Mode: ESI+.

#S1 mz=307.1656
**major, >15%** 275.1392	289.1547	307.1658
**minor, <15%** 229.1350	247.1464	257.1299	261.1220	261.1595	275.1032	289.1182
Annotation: Likely formula C16H22N2O4 ([M+H]+, ion C16H23N2O4+). Eluted at 235 s.

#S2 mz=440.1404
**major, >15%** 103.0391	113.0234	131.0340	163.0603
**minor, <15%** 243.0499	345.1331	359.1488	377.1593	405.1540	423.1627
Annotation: Likely formula C16H22O13 ([M+NH4]+, ion C16H26NO13+). Eluted at 347 s.

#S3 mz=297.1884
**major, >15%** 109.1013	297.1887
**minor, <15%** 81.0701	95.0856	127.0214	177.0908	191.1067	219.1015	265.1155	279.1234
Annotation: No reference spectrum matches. No confident formula. Fragments with one fitting formula: 109.1013 C8H13+, 95.0856 C7H11+, 81.0701 C6H9+. Eluted at 299 s.

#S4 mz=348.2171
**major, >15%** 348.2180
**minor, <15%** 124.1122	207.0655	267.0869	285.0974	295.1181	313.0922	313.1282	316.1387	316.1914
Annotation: Tentative composition C20H30NO4+. Eluted at 210 s.

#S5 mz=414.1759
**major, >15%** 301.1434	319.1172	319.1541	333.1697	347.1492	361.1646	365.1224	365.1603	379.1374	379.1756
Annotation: The ion is C19H28NO9+. Eluted at 377 s.

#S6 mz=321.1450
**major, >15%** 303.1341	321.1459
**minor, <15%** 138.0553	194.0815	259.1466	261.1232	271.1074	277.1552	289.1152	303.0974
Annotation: Likely formula C16H20N2O5 ([M+H]+, ion C16H21N2O5+). Eluted at 45 s.

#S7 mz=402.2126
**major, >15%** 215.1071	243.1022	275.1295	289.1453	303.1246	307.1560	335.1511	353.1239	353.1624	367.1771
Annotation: Tentative composition C19H32NO8+. Another ion of the same compound would help confirm this. Eluted at 441 s.

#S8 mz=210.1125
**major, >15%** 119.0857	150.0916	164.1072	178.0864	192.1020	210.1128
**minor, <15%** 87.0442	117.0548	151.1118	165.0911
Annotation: Likely formula C11H15NO3 ([M+H]+, ion C11H16NO3+). A better scan would help confirm this. Eluted at 162 s.

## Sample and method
Source given for the study: Ocean Environmental Samples
Mass spectrometer: Q Exactive
Sample metadata: method: Q Exactive
Title: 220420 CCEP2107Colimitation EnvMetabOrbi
